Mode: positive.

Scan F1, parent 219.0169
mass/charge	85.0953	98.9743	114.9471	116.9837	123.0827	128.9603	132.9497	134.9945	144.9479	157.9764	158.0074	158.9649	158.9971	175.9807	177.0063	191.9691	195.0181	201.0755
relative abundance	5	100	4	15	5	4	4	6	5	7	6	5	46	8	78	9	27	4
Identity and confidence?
Likely metal adduct ion. RT 0.3 min.

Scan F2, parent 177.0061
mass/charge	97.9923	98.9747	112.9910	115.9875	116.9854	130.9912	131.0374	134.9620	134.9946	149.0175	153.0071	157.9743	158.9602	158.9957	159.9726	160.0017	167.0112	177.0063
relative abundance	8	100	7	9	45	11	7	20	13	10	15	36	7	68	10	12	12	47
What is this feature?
Likely inorganic or metal-containing ion. A better scan would help confirm this. RT 0.4 min.

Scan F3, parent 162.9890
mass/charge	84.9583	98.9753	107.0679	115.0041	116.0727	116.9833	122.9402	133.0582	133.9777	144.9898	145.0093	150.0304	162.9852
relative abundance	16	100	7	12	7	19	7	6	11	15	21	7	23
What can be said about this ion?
Likely inorganic or metal-containing ion. RT 0.4 min.

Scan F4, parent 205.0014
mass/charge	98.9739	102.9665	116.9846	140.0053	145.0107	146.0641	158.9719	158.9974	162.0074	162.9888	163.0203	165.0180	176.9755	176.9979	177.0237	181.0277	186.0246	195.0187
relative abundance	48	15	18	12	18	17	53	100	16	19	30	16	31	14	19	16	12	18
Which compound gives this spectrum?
Ion formula probably C6H6ClN2O4+. A better scan would help confirm this. Much of the strong signal is not assigned to this ion. RT 0.7 min.

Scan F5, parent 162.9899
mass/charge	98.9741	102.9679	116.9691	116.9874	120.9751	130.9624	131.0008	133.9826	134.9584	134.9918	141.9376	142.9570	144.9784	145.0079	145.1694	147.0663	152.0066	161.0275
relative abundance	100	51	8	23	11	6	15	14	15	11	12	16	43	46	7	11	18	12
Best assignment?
Likely inorganic or metal-containing ion. RT 1.0 min.

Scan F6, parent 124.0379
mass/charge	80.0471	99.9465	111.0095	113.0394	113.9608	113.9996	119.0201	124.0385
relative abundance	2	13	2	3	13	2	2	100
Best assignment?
Likely inorganic or metal-containing ion. A better scan would help confirm this. RT 3.6 min.

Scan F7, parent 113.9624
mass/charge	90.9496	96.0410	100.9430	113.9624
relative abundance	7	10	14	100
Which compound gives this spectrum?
Likely inorganic or metal-containing ion. RT 4.4 min.

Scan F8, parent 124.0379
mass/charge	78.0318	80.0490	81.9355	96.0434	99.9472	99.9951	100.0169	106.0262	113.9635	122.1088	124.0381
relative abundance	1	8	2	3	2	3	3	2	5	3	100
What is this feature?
Mass differences fit H2O to 106.0262, CO to 96.0434, CO2 to 80.0490, CH2O2 to 78.0318. RT 4.6 min.

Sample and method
MS platform: maXis
Run type: blank
Title: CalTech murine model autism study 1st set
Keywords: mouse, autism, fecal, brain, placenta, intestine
